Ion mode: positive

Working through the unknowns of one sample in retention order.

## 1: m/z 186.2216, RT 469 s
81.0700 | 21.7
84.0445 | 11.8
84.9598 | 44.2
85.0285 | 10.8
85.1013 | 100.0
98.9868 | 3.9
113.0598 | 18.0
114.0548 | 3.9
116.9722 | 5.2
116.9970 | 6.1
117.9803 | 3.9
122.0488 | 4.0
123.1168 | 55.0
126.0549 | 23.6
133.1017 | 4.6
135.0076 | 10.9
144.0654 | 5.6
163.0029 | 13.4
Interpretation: The ion is C12H28N+. Some main peaks are unassigned, so the spectrum may be mixed.

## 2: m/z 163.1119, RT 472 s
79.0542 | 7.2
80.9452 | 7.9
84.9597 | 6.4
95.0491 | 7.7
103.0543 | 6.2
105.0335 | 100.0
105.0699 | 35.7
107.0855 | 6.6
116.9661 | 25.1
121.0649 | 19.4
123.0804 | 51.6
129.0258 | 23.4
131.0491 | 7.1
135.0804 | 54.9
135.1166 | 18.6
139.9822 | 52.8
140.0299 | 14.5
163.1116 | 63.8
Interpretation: Ion C11H15O+, likely [M+H]+ of C11H14O; structure open.
Chance of each structure for C11H14O [M+H]+: CC1=CC2=CC(=O)CCC2CC1: 0.47; 2-[(1R)-cyclohepta-2,5-dien-1-yl]-3-ethenyloxirane, C=CC1OC1C1C=CCC=CC1: 0.13; 3-Methyl-2-(penta-2,4-dienyl)cyclopent-2-enone, C=CC=CCC1=C(C)CCC1=O: 0.05; something else: 0.35
Annotated peaks: 79.0542 C6H7+ (C5H8O lost); 95.0491 C6H7O+ (C5H8 lost); 103.0543 C8H7+ (C3H8O lost); 105.0335 C7H5O+ (C4H10 lost); 105.0699 C8H9+ (C3H6O lost); 107.0855 C8H11+ (C3H4O lost); 121.0649 C8H9O+ (C3H6 lost); 123.0804 C8H11O+ (C3H4 lost); 135.0804 C9H11O+ (C2H4 lost); 135.1166 C10H15+ (CO lost); 163.1116 C11H15O+ (precursor)

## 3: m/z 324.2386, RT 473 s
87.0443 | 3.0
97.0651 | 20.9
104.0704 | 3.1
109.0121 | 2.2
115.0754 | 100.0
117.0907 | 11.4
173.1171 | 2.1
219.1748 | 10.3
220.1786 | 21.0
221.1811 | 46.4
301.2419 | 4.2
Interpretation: Ion C15H34NO6+, likely [M+NH4]+ of C15H30O6; structure open.
Annotated peaks: 97.0651 C6H9O+; 115.0754 C6H11O2+; 117.0907 C6H13O2+

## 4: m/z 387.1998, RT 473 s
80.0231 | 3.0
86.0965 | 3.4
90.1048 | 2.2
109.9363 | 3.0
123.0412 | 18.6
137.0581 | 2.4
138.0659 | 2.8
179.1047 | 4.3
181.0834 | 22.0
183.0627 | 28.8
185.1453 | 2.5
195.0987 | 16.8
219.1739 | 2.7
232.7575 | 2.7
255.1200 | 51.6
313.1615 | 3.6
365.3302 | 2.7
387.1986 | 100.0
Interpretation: Ion C17H32NaO8+, likely [M+Na]+ of C17H32O8; structure open.
Annotated peaks: 123.0412 C5H8NaO2+; 137.0581 C6H10NaO2+; 179.1047 C9H16NaO2+; 181.0834 C8H14NaO3+; 183.0627 C7H12NaO4+; 195.0987 C9H16NaO3+ (C8H16O5 lost); 219.1739 C15H23O+ (C2H9NaO7 lost); 255.1200 C11H20NaO5+ (C6H12O3 lost); 313.1615 C14H26NaO6+ (C3H6O2 lost); 387.1986 C17H32NaO8+ (precursor)

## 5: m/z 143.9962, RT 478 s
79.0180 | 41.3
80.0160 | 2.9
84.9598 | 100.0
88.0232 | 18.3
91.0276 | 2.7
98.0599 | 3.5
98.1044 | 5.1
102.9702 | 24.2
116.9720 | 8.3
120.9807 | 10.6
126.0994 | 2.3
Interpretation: Reads as calcium adduct ion (CaC3H6NO3+).

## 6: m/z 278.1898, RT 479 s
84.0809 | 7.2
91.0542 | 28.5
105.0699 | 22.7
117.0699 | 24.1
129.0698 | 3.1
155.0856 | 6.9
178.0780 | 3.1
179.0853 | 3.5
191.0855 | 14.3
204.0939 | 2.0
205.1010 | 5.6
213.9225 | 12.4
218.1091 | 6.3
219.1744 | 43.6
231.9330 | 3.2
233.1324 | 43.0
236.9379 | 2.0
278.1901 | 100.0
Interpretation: Best ion formula, uncertain: C20H24N+.
Annotated peaks: 84.0809 C5H10N+ (C15H14 lost); 91.0542 C7H7+ (C13H17N lost); 105.0699 C8H9+ (C12H15N lost); 117.0699 C9H9+ (C11H15N lost); 129.0698 C10H9+ (C10H15N lost); 155.0856 C12H11+ (C8H13N lost); 179.0853 C14H11+ (C6H13N lost); 191.0855 C15H11+ (C5H13N lost); 205.1010 C16H13+ (C4H11N lost); 218.1091 C17H14+•; 233.1324 C18H17+ (C2H7N lost); 278.1901 C20H24N+ (precursor)

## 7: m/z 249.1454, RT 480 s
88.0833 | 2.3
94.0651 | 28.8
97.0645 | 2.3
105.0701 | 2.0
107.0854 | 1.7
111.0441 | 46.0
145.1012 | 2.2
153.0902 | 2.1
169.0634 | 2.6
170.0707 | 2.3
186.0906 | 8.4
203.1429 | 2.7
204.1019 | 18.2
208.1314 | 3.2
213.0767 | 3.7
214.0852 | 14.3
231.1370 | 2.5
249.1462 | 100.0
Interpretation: The ion is C13H22NaO3+. Another ion of the same compound would help confirm this.

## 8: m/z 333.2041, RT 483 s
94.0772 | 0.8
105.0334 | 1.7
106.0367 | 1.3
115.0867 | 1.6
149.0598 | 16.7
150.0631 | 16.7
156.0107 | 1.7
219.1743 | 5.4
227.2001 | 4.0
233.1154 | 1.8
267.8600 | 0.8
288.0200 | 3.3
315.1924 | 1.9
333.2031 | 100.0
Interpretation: Best ion formula, uncertain: C18H30NaO4+.
Annotated peaks: 105.0334 C7H5O+; 149.0598 C9H9O2+ (C9H21NaO2 lost); 219.1743 C15H23O+ (C3H7NaO3 lost); 227.2001 C14H27O2+ (C4H3NaO2 lost); 233.1154 C12H18NaO3+ (C6H12O lost); 315.1924 C18H28NaO3+ (H2O lost); 333.2031 C18H30NaO4+ (precursor)

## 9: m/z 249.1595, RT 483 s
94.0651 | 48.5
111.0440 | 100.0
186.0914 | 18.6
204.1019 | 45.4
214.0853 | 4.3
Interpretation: Best ion formula, uncertain: C14H21N2O2+.
Annotated peaks: 94.0651 C6H8N+ (C8H13NO2 lost); 111.0440 C6H7O2+ (C8H14N2 lost); 186.0914 C12H12NO+ (C2H9NO lost); 204.1019 C12H14NO2+ (C2H7N lost)

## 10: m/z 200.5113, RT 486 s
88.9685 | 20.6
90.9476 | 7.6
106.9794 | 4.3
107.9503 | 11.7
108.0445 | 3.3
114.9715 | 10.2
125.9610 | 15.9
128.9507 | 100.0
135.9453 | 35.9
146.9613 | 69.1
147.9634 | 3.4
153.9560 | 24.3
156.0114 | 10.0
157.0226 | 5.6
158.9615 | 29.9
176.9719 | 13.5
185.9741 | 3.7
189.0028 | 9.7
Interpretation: Likely inorganic or metal-containing ion.

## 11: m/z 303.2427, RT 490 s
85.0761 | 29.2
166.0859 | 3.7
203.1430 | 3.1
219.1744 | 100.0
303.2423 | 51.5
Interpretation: Ion C19H31N2O+, likely [M+H]+ of C19H30N2O; structure open. Likely class: Benzene and substituted derivatives.
Annotated peaks: 85.0761 C4H9N2+; 219.1744 C15H23O+ (C4H8N2 lost); 303.2423 C19H31N2O+ (precursor)

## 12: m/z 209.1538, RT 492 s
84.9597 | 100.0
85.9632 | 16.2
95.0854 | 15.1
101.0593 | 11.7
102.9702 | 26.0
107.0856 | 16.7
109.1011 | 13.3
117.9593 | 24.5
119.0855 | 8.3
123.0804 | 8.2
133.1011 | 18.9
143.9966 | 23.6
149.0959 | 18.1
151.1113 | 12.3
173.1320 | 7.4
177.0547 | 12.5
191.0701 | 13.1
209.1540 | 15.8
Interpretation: Best ion formula, uncertain: C13H21O2+. Some main peaks are unassigned, so the spectrum may be mixed.

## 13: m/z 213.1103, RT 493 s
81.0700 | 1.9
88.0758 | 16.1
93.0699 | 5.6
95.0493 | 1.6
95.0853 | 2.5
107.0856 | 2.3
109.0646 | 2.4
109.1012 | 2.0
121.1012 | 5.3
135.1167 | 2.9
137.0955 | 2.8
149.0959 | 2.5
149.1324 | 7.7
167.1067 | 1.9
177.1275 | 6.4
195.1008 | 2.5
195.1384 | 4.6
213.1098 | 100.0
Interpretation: Mass differences fit H2O to 195.1008. Fragments with one fitting formula: 135.1167 C10H15+, 121.1012 C9H13+, 109.1012 C8H13+, 107.0856 C8H11+, 95.0853 C7H11+, 95.0493 C6H7O+, 93.0699 C7H9+, 88.0758 C4H10NO+. No formula scored well. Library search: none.

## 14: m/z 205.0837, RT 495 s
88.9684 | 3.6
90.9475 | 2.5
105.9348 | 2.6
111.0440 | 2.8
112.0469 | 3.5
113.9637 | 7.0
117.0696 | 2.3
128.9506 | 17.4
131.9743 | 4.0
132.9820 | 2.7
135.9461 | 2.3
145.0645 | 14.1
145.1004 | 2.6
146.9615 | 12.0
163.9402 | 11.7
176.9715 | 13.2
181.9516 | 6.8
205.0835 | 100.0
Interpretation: The ion is C10H14NaO3+. Another ion of the same compound would help confirm this.

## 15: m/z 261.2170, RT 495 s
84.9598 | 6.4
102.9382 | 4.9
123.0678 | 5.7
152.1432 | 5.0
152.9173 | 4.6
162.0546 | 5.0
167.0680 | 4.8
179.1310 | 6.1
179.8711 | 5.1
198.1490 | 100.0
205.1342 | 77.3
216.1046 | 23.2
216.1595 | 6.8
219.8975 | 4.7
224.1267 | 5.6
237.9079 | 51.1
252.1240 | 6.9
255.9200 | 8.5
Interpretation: The ion is C13H29N2O3+. This scan alone may not settle the call.

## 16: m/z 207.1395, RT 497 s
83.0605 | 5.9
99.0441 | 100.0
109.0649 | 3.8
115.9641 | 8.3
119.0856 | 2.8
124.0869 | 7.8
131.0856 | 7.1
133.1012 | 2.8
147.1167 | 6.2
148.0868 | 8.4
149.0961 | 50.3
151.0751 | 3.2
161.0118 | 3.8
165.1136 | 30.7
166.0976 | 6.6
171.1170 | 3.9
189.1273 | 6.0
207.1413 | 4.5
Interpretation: Fragments with one fitting formula: 149.0961 C10H13O+, 147.1167 C11H15+, 131.0856 C10H11+. No formula scored well. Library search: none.

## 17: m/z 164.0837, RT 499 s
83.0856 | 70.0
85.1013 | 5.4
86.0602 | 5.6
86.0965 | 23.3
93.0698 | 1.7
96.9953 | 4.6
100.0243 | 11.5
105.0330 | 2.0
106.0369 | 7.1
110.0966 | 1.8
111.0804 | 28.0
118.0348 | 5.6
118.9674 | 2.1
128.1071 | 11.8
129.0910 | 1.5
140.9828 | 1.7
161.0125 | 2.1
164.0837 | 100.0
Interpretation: Best ion formula, uncertain: C7H15ClNO+.
Chance of each structure for C7H14ClNO [M+H]+: 7-chloroheptanamide, NC(=O)CCCCCCCl: 0.23; something else: 0.77
Annotated peaks: 83.0856 C6H11+ (CH4ClNO lost); 85.1013 C6H13+ (CH2ClNO lost); 86.0602 C4H8NO+ (C3H7Cl lost); 86.0965 C5H12N+ (C2H3ClO lost); 128.1071 C7H14NO+ (HCl lost); 164.0837 C7H15ClNO+ (precursor)

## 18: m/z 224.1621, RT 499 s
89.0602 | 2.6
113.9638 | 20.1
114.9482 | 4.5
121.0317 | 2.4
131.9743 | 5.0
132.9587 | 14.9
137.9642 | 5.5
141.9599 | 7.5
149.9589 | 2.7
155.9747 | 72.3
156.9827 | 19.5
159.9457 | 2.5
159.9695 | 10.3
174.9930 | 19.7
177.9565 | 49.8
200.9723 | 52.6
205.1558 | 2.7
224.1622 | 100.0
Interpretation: The ion is C11H23NNaO2+. Another ion of the same compound would help confirm this. Some main peaks are unassigned, so the spectrum may be mixed.

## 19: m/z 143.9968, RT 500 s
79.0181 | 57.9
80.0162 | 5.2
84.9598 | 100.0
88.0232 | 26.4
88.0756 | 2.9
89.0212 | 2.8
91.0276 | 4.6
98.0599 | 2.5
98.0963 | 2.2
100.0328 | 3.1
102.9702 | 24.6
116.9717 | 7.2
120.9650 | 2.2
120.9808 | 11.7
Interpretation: Reads as calcium adduct ion (CaC3H6NO3+).

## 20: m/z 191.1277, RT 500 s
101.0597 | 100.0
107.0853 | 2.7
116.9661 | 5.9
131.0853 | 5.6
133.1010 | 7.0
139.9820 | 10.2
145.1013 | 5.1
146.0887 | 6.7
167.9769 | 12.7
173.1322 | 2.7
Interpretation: Ion C9H19O4+, likely [M+H]+ of C9H18O4; structure open.
Chance of each structure for C9H18O4 [M+H]+: 1-(1-methoxypropan-2-yloxy)propan-2-yl acetate, COCC(C)OCC(C)OC(C)=O: 0.11; something else: 0.89
Annotated peaks: 101.0597 C5H9O2+ (C4H10O2 lost)

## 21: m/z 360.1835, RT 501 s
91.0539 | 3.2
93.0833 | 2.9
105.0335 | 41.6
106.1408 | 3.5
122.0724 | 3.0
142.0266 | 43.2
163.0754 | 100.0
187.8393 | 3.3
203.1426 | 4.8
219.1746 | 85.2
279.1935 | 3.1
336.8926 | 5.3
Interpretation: Candidate ion formulas, none certain: C17H30NO5S+ (80% of fragment height). Top candidate: [M+H]+ of C17H29NO5S. Assuming C17H30NO5S+: fragment formulas: 219.1746 C15H23O+, 203.1426 C14H19O+, 163.0754 C10H11O2+, 105.0335 C7H5O+. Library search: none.

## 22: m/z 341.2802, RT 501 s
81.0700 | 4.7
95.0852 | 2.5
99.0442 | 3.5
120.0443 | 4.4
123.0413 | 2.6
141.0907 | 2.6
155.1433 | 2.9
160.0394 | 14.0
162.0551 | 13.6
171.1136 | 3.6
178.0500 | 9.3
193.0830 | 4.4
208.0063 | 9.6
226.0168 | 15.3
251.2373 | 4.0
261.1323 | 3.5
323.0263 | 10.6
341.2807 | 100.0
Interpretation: Fragments with one fitting formula: 155.1433 C10H19O+, 99.0442 C5H7O2+, 95.0852 C7H11+, 81.0700 C6H9+. No formula scored well. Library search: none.

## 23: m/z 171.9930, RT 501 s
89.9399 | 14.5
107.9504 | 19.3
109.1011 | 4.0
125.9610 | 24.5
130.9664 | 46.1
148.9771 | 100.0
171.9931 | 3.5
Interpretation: Likely inorganic or metal-containing ion.

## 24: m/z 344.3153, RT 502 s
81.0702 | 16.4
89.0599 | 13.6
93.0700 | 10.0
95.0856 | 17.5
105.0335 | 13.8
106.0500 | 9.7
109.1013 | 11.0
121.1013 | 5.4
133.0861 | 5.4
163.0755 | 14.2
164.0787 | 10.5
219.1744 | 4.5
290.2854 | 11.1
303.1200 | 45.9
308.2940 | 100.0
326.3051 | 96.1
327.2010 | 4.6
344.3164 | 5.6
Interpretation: Ion C20H42NO3+, likely [M+H]+ of C20H41NO3; structure open.
Chance of each structure for C20H41NO3 [M+H]+: CCCCCCCCCCCCCCCCCNC(CO)C(=O)O: 0.05; 9-(2-aminoethyl)-10-hydroxyoctadecanoic acid, CCCCCCCCC(O)C(CCN)CCCCCCCC(=O)O: 0.04; something else: 0.91
Annotated peaks: 81.0702 C6H9+; 93.0700 C7H9+; 95.0856 C7H11+; 106.0500 C3H8NO3+; 109.1013 C8H13+; 121.1013 C9H13+; 290.2854 C20H36N+ (3 H2O lost); 308.2940 C20H38NO+ (2 H2O lost); 326.3051 C20H40NO2+ (H2O lost); 344.3164 C20H42NO3+ (precursor)

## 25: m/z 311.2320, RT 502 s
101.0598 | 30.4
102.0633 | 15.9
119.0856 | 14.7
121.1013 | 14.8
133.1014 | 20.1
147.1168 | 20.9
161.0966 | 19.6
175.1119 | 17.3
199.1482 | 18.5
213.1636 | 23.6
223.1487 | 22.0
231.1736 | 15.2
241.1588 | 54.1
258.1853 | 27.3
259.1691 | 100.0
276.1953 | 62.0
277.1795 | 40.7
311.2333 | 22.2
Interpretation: Mass differences fit H2O + NH3 to 276.1953. Fragments with one fitting formula: 147.1168 C11H15+, 133.1014 C10H13+, 121.1013 C9H13+, 119.0856 C9H11+, 101.0598 C5H9O2+. Candidate ion formulas, none certain: C17H31N2O3+ (64% of fragment height). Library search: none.
